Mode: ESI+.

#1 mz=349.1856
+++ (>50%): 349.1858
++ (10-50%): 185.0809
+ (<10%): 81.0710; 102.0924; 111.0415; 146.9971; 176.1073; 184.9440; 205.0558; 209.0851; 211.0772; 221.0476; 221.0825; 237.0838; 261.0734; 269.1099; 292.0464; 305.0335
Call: Tentative composition C14H30NaO8+. Another ion of the same compound would help confirm this. Retention time: 2.7 min.

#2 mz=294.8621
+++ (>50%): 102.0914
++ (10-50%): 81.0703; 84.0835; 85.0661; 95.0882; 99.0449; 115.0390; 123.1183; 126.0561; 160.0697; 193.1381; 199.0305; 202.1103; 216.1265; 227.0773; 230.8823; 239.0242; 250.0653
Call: By mass alone: 81.0703 C6H9+. Retention time: 2.8 min.

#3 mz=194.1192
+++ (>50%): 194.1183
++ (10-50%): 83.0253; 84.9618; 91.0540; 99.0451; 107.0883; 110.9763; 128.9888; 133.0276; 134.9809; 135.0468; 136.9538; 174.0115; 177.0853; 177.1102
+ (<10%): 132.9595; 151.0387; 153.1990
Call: Tentative composition C11H16NO2+. A better scan would help confirm this. Much of the strong signal is not assigned to this ion. Retention time: 3.1 min.

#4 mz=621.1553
+++ (>50%): 311.0832
++ (10-50%): 125.9892 [C4H2N2OS+•]; 156.0119 [C6H6NO2S+]; 156.0771 [C6H10N3O2+]; 185.9510; 208.9243; 225.9322; 227.9289; 229.9235; 232.9277; 245.1055; 247.9353; 269.9395; 312.0811; 333.0623; 455.9926 [C12H8N8O8S2+•]; 477.9936; 558.0212
Call: Composition C24H29N8O8S2+; not identified further. A better scan would help confirm this. (p = 0.96). Retention time: 3.2 min.

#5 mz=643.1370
+++ (>50%): 333.0678
++ (10-50%): 115.9631 [C3H2NS2+]; 119.0718; 130.8922; 135.0043; 190.8508; 212.0181; 247.0683; 256.2332; 268.8746; 288.1677; 332.0023; 334.0617; 440.0021; 507.4914; 512.9077; 538.9194; 540.8925
Call: Tentative composition C24H28N8NaO8S2+. A better scan would help confirm this. (p = 0.72). Retention time: 3.2 min.

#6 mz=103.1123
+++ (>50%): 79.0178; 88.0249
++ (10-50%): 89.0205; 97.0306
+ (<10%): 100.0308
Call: Likely formula C6H14O ([M+H]+, ion C6H15O+). Much of the strong signal is not assigned to this ion. Retention time: 3.3 min.

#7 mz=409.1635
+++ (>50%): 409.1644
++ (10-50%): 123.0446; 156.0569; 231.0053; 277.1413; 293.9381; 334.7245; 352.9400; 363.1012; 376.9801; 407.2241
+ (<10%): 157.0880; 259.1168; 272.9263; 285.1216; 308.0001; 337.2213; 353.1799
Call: Tentative composition C22H26NaO6+. Retention time: 3.9 min.

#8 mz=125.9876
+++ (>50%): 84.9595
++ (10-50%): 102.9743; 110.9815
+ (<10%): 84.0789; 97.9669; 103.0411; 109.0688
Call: Likely inorganic or metal-containing ion. (p = 0.80). Retention time: 4.2 min.

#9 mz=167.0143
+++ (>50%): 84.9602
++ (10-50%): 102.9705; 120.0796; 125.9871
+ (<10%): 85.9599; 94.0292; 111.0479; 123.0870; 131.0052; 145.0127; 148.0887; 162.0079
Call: Probably not a sample metabolite as such: calcium adduct ion, CaC5H7N2O2+. (p = 0.86). Retention time: 4.5 min.

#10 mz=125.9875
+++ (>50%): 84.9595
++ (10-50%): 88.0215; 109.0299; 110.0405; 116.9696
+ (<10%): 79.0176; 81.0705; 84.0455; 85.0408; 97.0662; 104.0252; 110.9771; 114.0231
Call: Likely inorganic or metal-containing ion. A better scan would help confirm this. (p = 0.78). Retention time: 4.8 min.

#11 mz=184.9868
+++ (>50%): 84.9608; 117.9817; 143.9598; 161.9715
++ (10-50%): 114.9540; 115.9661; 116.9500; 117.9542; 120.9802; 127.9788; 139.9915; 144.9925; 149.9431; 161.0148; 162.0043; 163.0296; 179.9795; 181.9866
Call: Likely inorganic or metal-containing ion. (p = 0.65). Retention time: 5.3 min.

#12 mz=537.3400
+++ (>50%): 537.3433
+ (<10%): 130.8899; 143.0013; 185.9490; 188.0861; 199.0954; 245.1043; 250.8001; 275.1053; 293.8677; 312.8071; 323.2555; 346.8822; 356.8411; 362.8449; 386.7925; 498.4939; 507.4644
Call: Tentative composition C28H50NaO8+. Another ion of the same compound would help confirm this. Retention time: 5.5 min.

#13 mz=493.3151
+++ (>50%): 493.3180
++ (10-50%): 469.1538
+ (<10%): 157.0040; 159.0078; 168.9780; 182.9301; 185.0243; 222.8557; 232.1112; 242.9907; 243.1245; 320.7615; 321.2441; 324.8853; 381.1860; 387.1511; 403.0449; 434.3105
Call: Composition C26H46NaO7+; not identified further. Another ion of the same compound would help confirm this. Retention time: 5.5 min.

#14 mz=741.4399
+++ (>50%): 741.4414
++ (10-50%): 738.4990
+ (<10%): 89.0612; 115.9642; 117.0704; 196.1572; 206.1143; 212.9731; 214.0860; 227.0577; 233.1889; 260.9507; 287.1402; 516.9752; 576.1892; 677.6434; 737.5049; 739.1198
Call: By mass alone: 117.0704 C9H9+. Retention time: 5.9 min.

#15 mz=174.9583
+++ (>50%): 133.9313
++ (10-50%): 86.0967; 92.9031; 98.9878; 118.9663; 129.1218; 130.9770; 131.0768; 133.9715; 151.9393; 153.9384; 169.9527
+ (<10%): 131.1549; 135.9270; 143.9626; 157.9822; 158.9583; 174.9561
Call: Likely inorganic or metal-containing ion. (p = 0.65). Retention time: 6.2 min.

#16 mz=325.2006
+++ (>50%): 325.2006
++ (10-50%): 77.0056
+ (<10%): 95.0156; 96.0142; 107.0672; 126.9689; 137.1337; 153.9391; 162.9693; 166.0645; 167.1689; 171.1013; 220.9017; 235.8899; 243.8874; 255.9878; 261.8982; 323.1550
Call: Tentative composition C16H30NaO5+. Another ion of the same compound would help confirm this. Retention time: 6.2 min.

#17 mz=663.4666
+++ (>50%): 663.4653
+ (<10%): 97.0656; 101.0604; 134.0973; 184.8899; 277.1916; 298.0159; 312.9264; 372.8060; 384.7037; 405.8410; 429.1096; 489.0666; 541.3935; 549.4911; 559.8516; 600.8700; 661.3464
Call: Tentative composition C33H68NaO11+. Another ion of the same compound would help confirm this. Retention time: 6.3 min.

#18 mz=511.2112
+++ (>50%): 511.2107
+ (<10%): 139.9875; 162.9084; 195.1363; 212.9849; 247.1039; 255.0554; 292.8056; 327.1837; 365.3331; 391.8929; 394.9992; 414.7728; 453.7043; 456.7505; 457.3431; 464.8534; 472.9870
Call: No confident match or formula. Retention time: 6.4 min.

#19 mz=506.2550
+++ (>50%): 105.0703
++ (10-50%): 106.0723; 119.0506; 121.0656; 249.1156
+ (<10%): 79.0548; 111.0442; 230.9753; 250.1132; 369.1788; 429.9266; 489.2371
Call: By mass alone: 121.0656 C8H9O+, 105.0703 C8H9+, 79.0548 C6H7+. Retention time: 6.5 min.

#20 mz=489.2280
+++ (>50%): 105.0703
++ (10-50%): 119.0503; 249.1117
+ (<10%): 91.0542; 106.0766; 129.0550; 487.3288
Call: By mass alone: 105.0703 C8H9+, 91.0542 C7H7+. Retention time: 6.5 min.

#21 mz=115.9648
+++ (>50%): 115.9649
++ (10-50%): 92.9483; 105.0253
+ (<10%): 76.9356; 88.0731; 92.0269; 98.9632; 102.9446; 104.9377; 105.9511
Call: Likely inorganic or metal-containing ion. (p = 0.65). Retention time: 6.7 min.

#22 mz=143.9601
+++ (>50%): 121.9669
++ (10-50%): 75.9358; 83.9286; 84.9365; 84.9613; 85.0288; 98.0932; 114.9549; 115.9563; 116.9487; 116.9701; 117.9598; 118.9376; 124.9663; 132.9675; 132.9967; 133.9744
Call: Likely inorganic or metal-containing ion. (p = 0.65). Retention time: 6.8 min.

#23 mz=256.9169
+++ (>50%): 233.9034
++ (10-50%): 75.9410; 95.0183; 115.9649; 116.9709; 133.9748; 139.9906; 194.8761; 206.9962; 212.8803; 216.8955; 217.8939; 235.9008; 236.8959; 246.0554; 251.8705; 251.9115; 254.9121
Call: Likely inorganic or metal-containing ion. (p = 0.65). Retention time: 7.0 min.

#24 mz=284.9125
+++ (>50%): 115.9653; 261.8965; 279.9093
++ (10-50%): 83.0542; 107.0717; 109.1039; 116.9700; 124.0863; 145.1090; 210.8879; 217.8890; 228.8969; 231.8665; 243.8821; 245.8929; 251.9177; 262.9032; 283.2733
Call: Likely inorganic or metal-containing ion. (p = 0.65). Retention time: 7.3 min.

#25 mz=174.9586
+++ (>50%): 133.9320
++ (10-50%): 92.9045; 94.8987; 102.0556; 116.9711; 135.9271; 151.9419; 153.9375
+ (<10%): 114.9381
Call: Likely inorganic or metal-containing ion. (p = 0.80). Retention time: 7.5 min.

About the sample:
Mass spectrometer: maXis
Study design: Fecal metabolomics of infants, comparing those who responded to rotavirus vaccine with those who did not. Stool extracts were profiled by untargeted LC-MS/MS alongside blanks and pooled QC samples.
This injection: run type: blank
Study: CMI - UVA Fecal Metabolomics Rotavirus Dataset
